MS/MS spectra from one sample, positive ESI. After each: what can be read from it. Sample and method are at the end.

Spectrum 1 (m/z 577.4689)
97.1018:100[C7H13+] 111.1173:70[C8H15+] 83.0862:62[C6H11+] 95.0861:52[C7H11+] 379.3933:46[C26H51O+ (loss of C6H14O7)] 81.0706:42[C6H9+] 109.1016:41[C8H13+] 123.1172:35[C9H15+] 125.1328:34[C9H17+] 69.0707:27[C5H9+] 57.0708:24[C4H9+] 71.0864:23[C5H11+] 137.1326:21[C10H17+] 85.1019:19[C6H13+] 71.0500:16[C4H7O+] 361.3827:15 139.1482:11[C10H19+] 380.3972:11 151.1481:11[C11H19+] 67.0550:10[C5H7+] 85.0655:8[C5H9O+] 55.0551:8[C4H7+] 98.1052:6 165.1640:6[C12H21+] 153.1639:5[C11H21+] 362.3859:5 112.1206:4 99.1174:4[C7H15+] 73.0292:3 84.0892:3 110.1050:3 179.1793:3 167.1801:3 96.0893:3 124.1205:3 82.0738:3
ID: Likely CC(O)CCCCCCCCCCCCCCCCCCCCCC(O)CCOC1OC(CO)C(O)C(O)C1O or a close isomer (C32H64O8, [M+H]+). Likely class: Fatty Acyls. Retention 23.8 min.
Candidates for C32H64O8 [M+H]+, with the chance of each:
- CC(O)CCCCCCCCCCCCCCCCCCCCCC(O)CCOC1OC(CO)C(O)C(O)C1O 0.39
- something else 0.61

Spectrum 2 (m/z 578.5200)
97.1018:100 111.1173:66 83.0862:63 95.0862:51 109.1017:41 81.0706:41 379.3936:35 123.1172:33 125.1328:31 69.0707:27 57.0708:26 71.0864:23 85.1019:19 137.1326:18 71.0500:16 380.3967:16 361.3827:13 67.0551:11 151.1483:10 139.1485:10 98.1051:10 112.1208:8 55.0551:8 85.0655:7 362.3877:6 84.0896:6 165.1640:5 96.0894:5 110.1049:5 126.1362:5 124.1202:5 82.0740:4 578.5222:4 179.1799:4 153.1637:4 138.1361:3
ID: Ion formula probably C37H69O4+. What was isolated is the M+1 isotope of that ion. Retention 23.8 min.

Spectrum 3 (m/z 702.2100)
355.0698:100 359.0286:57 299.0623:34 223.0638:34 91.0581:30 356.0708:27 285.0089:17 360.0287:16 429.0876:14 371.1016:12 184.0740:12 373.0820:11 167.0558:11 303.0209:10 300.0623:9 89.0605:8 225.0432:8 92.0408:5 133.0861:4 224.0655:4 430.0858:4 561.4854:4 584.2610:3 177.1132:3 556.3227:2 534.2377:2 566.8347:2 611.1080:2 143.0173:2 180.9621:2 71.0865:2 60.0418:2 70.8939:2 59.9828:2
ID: Reads as siloxane background ion. Retention 23.8 min.

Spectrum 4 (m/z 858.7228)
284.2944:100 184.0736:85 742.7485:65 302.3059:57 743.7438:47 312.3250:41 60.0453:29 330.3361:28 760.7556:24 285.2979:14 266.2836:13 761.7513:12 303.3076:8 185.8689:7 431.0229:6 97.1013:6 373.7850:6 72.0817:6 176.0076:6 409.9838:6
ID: Fragments with one fitting formula: 97.1013 C7H13+, 72.0817 C4H10N+, 60.0453 C2H6NO+. No confident formula. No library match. Retention 23.8 min.

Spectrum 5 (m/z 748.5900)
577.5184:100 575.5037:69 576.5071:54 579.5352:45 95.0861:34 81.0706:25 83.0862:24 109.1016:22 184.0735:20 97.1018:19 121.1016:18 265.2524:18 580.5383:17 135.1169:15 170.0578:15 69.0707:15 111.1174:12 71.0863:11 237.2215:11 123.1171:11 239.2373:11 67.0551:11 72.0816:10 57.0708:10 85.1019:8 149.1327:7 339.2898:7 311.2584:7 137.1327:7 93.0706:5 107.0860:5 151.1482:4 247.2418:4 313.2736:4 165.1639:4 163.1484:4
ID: Fragments with one fitting formula: 149.1327 C11H17+, 137.1327 C10H17+, 135.1169 C10H15+, 123.1171 C9H15+, 121.1016 C9H13+, 111.1174 C8H15+, 109.1016 C8H13+, 97.1018 C7H13+, 95.0861 C7H11+, 85.1019 C6H13+, 83.0862 C6H11+, 81.0706 C6H9+, 72.0816 C4H10N+, 71.0863 C5H11+, 69.0707 C5H9+, 67.0551 C5H7+, 57.0708 C4H9+. No confident formula. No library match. Retention 23.8 min.

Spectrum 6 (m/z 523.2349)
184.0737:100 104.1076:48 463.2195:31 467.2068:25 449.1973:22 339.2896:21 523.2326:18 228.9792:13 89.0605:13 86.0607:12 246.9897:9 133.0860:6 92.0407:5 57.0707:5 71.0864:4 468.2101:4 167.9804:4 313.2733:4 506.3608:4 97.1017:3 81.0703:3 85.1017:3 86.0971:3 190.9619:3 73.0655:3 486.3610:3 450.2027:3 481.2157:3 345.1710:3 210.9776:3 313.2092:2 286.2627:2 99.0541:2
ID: Fragments with one fitting formula: 104.1076 C5H14NO+, 89.0605 C4H9O2+, 86.0607 C4H8NO+. Often a marker: 104.1076 (choline); isomers are possible. No confident formula. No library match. Retention 23.8 min.

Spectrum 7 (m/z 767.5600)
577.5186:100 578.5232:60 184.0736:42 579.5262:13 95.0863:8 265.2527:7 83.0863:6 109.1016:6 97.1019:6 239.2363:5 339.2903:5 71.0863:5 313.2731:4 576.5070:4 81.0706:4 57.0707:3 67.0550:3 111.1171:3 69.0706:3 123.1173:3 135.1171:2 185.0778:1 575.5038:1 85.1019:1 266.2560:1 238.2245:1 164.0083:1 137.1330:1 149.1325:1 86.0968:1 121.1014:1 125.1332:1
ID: Fragments with one fitting formula: 109.1016 C8H13+, 97.1019 C7H13+, 95.0863 C7H11+, 83.0863 C6H11+. No confident formula. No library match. Retention 23.8 min.

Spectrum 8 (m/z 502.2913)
313.2739:100[C19H37O3+ (loss of C4H9NNaO4P)] 459.2484:81[C21H41NaO7P+ (loss of C2H5N)] 314.2771:23 460.2519:18 441.2379:16[C21H39NaO6P+ (loss of C2H7NO)] 339.2892:8 502.2925:8[C23H46NNaO7P+ precursor] 120.9666:4 442.2401:3 164.0080:3 195.0022:2 145.9976:2 95.0861:2 239.2371:2 85.1019:2 71.0864:2 57.0708:2 257.2479:2 155.0106:2 83.0862:2 340.2941:1 176.9920:1 275.1162:1 449.2628:1 81.0706:1
ID: Probably LPE 18:1, C23H46NO7P, as [M+Na]+. Retention 23.8 min.

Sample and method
Source: Nostoc punctiforme
Instrument: Q Exactive
Preparation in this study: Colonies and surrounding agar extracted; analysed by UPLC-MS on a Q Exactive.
Study design: Nostoc punctiforme wild type and a pks2 knockout mutant were grown on nitrogen-replete (BG11) and nitrogen-free (BG110) agar. Colonies and surrounding agar were extracted to compare metabolite profiles between mutant and wild type.
Strain: ATCC 29133 (PCC 73102)
Extract: colony and surrounding agar
Genotype: pks2 knockout
Title: Nostoc punctiforme ATCC 29133
